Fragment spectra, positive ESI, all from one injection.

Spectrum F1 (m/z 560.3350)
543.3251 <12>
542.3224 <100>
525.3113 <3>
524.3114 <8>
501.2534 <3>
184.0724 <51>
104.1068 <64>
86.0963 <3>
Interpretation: Likely the lipid LPC 20:4;O (C28H50NO8P, [M+H]+). Estimated probability 0.80.
Fragment ions: 104.1068 C5H14NO+; 184.0724 C5H15NO4P+; 524.3114 C28H47NO6P+ (loss of 2 H2O); 542.3224 C28H49NO7P+ (loss of H2O)

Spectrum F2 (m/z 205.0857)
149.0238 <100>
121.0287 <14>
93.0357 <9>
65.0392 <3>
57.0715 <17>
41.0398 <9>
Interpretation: Likely Monobutyl phthalate, CCCCOC(=O)c1ccccc1C(=O)O (C12H14O4, [M+H-H2O]+). Estimated probability 0.81.
Fragment ions: 121.0287 C7H5O2+ (piece *c1ccccc1C(=O)O); 149.0238 C8H5O3+ (piece *C(=O)c1ccccc1C(=O)O)
Possible structures for C12H14O4 [M+H-H2O]+ (probability): Monobutyl phthalate, CCCCOC(=O)c1ccccc1C(=O)O (0.81); something else (0.19)

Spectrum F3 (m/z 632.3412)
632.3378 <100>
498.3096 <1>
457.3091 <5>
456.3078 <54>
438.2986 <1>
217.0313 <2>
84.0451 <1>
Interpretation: [M+Na]+ of C32H51NO10; a weak lead is CC(CCC(=O)NCC(=O)O)C1CCC2C3CCC4CC(OC5OC(C(=O)O)C(O)C(O)C5O)CCC4(C)C3CCC12C or something close to it. Class: Steroids and steroid derivatives. Estimated probability 0.51.
Fragment ions: 456.3078 C26H43NNaO4+ (loss of C6H8O6); 632.3378 precursor
Possible structures for C32H51NO10 [M+Na]+ (probability): CC(CCC(=O)NCC(=O)O)C1CCC2C3CCC4CC(OC5OC(C(=O)O)C(O)C(O)C5O)CCC4(C)C3CCC12C (0.40); something else (0.60)

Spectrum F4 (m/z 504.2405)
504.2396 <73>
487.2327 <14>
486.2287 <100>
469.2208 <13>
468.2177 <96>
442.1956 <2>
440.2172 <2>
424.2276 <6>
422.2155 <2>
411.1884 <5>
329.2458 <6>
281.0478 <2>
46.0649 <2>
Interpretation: Losses from the precursor: H2O to 486.2287, 2 H2O to 468.2177.

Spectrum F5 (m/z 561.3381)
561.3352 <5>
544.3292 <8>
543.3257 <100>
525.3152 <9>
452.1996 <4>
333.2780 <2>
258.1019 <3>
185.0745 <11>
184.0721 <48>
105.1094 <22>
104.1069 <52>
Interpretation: The ion is C28H51NO8P+. The selected precursor is its M+1 isotope peak.

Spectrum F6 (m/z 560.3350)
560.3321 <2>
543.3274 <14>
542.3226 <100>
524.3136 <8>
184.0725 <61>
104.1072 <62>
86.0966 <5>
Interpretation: Likely the lipid LPC 20:4;O (C28H50NO8P, [M+H]+). Estimated probability 0.81.
Fragment ions: 86.0966 C5H12N+; 104.1072 C5H14NO+; 184.0725 C5H15NO4P+; 524.3136 C28H47NO6P+ (loss of 2 H2O); 542.3226 C28H49NO7P+ (loss of H2O); 560.3321 precursor

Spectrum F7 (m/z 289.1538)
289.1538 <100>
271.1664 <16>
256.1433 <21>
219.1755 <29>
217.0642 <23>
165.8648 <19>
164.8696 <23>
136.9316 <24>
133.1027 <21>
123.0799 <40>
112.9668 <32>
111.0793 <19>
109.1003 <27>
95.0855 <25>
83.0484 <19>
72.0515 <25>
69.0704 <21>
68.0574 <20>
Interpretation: Fragments with one fitting formula: 109.1003 C8H13+, 95.0855 C7H11+, 69.0704 C5H9+.

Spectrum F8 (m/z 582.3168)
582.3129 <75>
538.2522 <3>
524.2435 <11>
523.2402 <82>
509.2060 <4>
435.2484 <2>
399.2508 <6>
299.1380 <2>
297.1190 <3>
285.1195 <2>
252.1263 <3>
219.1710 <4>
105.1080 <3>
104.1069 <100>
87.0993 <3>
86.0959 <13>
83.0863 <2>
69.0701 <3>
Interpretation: A weak lead: PC 20:3, C28H50NO8P, [M+Na]+. Estimated probability 0.56.
Fragment ions: 86.0959 C5H12N+; 104.1069 C5H14NO+; 219.1710 C13H24NaO+; 523.2402 C25H41NaO8P+ (loss of C3H9N); 582.3129 precursor

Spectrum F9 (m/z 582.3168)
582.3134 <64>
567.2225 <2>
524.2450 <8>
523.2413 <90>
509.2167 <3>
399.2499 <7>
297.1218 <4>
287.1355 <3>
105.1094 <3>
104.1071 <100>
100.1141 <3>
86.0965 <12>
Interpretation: A weak lead: PC 20:3, C28H50NO8P, [M+Na]+. Estimated probability 0.57.
Fragment ions: 86.0965 C5H12N+; 104.1071 C5H14NO+; 523.2413 C25H41NaO8P+ (loss of C3H9N); 582.3134 precursor

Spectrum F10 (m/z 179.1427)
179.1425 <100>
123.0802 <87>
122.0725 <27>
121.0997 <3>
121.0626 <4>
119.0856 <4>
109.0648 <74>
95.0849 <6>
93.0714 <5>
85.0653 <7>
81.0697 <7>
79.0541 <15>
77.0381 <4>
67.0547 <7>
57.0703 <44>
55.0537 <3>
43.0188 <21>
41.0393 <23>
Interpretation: C12H19O+; most likely C12H18O as [M+H]+. No structure assigned. Estimated probability 0.82.
Fragment ions: 41.0393 C3H5+ (loss of C9H14O); 57.0703 C4H9+ (loss of C8H10O); 67.0547 C5H7+ (loss of C7H12O); 77.0381 C6H5+ (loss of C6H14O); 79.0541 C6H7+ (loss of C6H12O); 81.0697 C6H9+ (loss of C6H10O); 85.0653 C5H9O+ (loss of C7H10); 95.0849 C7H11+ (loss of C5H8O); 109.0648 C7H9O+ (loss of C5H10); 119.0856 C9H11+ (loss of C3H8O); 122.0725 C8H10O+•; 123.0802 C8H11O+ (loss of C4H8); 179.1425 precursor

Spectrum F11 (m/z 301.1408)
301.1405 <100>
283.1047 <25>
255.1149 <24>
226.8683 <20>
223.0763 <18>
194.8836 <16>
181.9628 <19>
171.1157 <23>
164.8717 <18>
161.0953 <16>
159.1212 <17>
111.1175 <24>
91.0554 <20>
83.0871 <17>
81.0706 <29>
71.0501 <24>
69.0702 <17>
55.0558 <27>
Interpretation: Tentative composition C16H22NaO4+.

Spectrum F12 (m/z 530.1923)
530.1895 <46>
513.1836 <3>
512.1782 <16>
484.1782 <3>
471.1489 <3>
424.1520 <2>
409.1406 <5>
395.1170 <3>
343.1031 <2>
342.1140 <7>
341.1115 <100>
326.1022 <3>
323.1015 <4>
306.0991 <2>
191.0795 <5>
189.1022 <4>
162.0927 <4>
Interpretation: Not annotated.

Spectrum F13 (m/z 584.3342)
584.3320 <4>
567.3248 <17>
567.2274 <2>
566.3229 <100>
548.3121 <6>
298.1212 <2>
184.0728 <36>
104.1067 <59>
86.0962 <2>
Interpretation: C30H51NO8P+; most likely C30H50NO8P as [M+H]+. No structure assigned. Class: Glycerophospholipids. Estimated probability 0.92.
Fragment ions: 104.1067 C5H14NO+; 184.0728 C5H15NO4P+; 548.3121 C30H47NO6P+ (loss of 2 H2O); 566.3229 C30H49NO7P+ (loss of H2O); 584.3320 precursor

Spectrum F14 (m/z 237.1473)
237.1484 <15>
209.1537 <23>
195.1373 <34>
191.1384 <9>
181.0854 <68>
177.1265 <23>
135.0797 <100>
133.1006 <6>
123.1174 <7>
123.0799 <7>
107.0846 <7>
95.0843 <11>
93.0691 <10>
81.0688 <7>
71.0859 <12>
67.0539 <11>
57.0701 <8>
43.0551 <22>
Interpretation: Tentative composition C14H21O3+. The call may need more than this one scan. Estimated probability 0.74.
Fragment ions: 57.0701 C4H9+ (loss of C10H12O3); 67.0539 C5H7+ (loss of C9H14O3); 71.0859 C5H11+ (loss of C9H10O3); 81.0688 C6H9+ (loss of C8H12O3); 93.0691 C7H9+ (loss of C7H12O3); 107.0846 C8H11+ (loss of C6H10O3); 123.0799 C8H11O+ (loss of C6H10O2); 123.1174 C9H15+ (loss of C5H6O3); 133.1006 C10H13+ (loss of C4H8O3); 135.0797 C9H11O+ (loss of C5H10O2); 177.1265 C12H17O+ (loss of C2H4O2); 181.0854 C10H13O3+ (loss of C4H8); 195.1373 C12H19O2+ (loss of C2H2O); 209.1537 C13H21O2+ (loss of CO); 237.1484 precursor

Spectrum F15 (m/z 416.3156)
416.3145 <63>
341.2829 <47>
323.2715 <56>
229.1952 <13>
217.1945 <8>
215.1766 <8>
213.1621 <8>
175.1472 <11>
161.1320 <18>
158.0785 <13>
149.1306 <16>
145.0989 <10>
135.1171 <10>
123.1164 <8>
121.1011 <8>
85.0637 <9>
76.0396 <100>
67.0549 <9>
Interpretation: Likely Glycolithocholic acid, CC(CCC(=O)NCC(=O)O)C1CCC2C3CCC4CC(O)CCC4(C)C3CCC12C (C26H43NO4, [M+H-H2O]+). Class: Steroids and steroid derivatives. Estimated probability 0.79.
Fragment ions: 67.0549 C5H7+; 76.0396 C2H6NO2+; 85.0637 C5H9O+; 121.1011 C9H13+; 123.1164 C9H15+; 135.1171 C10H15+; 161.1320 C12H17+; 175.1472 C13H19+; 217.1945 C16H25+ (loss of C10H17NO3); 229.1952 C17H25+ (loss of C9H17NO3); 323.2715 C24H35+ (loss of C2H7NO3); 341.2829 C24H37O+ (loss of C2H5NO2); 416.3145 precursor
Possible structures for C26H43NO4 [M+H-H2O]+ (probability): Glycolithocholic acid, CC(CCC(=O)NCC(=O)O)C1CCC2C3CCC4CC(O)CCC4(C)C3CCC12C (0.79); something else (0.21)

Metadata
Source: Homo sapiens
Instrument: 6545 Q-TOF LC/MS
Title: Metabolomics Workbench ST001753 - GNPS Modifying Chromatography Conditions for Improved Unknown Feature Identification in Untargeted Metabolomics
